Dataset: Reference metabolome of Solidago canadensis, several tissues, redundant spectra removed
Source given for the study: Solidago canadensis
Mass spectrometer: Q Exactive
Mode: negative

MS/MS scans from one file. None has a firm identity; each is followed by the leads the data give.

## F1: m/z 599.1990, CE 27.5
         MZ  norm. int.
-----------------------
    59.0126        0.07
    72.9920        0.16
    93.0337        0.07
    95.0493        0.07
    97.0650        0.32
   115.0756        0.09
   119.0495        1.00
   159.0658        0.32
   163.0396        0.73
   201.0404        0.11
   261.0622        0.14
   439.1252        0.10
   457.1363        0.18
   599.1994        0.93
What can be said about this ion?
C27H35O15-; most likely C27H36O15 as [M-H]-. No structure assigned.
Peak formulas, by exact mass: 159.0658: C7H11O4- | 163.0396: C9H7O3- | 201.0404: C8H9O6- | 261.0622: C10H13O8- | 439.1252: C20H23O11- | 457.1363: C20H25O12- | 599.1994: C27H35O15- precursor

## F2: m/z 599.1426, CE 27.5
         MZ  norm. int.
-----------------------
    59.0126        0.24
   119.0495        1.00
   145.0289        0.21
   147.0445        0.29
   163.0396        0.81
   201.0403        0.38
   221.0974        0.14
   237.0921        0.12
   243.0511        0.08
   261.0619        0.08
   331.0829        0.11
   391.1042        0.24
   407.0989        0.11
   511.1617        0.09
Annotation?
Ranked ion formulas (unconfirmed): C30H23N4O10-, score 0.10.

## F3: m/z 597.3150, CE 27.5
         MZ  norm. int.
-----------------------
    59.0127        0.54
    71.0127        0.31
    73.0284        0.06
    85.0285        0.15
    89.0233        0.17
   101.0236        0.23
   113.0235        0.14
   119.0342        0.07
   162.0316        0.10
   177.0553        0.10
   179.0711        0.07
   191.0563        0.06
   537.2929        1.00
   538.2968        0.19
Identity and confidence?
Ranked ion formulas (unconfirmed): C28H45N4O10-, score 0.10.

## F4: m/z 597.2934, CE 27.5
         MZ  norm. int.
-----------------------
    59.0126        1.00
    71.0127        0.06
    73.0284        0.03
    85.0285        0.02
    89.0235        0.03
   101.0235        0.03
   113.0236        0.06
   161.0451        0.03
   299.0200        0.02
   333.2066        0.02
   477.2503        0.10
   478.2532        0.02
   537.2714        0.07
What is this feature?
The ion is C30H45O12-.

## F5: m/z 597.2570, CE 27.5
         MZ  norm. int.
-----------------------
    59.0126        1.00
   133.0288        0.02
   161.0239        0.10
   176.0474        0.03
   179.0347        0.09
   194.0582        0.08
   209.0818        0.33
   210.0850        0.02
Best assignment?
Ranked ion formulas (unconfirmed): C30H37N4O9-, score 0.09.

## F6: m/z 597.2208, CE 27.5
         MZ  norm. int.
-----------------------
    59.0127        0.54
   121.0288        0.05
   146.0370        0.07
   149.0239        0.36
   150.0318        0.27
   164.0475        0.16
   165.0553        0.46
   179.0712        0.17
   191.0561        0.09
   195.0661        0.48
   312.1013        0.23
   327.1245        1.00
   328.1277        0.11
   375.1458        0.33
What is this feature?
[M+CH3COO]- of C26H34O12; a weak lead is Citrusin A, COc1cc(C=CCO)ccc1OC(CO)C(O)c1ccc(OC2OC(CO)C(O)C(O)C2O)c(OC)c1 or something close to it.
Chance of each structure for C26H34O12 [M+CH3COO]-: Citrusin A, COc1cc(C=CCO)ccc1OC(CO)C(O)c1ccc(OC2OC(CO)C(O)C(O)C2O)c(OC)c1 53% | COc1ccc(C=CCO)cc1OC(CO)C(O)c1ccc(OC2OC(CO)C(O)C(O)C2O)c(OC)c1 8% | COc1cc(C(O)C(CO)Oc2ccc(C=CCOC3OC(CO)C(O)C(O)C3O)cc2OC)ccc1O 3% | not listed 36%
Peak formulas, by exact mass: 121.0288: C7H5O2- | 149.0239: C8H5O3- | 150.0318: C8H6O3-• | 164.0475: C9H8O3-• | 165.0553: C9H9O3- | 179.0712: C10H11O3- | 191.0561: C7H11O6- | 195.0661: C10H11O4- | 312.1013: C18H16O5-• | 327.1245: C19H19O5- | 375.1458: C20H23O7-

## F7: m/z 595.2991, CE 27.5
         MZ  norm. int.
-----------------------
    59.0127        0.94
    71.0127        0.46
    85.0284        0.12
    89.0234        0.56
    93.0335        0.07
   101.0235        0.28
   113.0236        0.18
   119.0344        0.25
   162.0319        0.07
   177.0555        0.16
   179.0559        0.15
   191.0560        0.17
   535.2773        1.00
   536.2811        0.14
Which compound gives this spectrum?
Ranked ion formulas (unconfirmed): C28H43N4O10-, score 0.14.

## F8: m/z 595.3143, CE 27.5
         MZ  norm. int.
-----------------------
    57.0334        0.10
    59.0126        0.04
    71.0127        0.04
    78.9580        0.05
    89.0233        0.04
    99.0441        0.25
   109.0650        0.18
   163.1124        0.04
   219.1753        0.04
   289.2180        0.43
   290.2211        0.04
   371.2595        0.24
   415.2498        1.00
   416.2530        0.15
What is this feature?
Ranked ion formulas (unconfirmed): C32H43N4O7-, score 0.09.
